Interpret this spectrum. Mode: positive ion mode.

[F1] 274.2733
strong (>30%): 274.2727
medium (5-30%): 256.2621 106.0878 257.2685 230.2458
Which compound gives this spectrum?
Ion formula probably C16H36NO2+. Retention time: 9.7 min.

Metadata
Instrument: impact
Run type: blank
Method: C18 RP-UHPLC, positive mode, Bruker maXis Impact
Study: SEED Sediment Samples Dec 2018
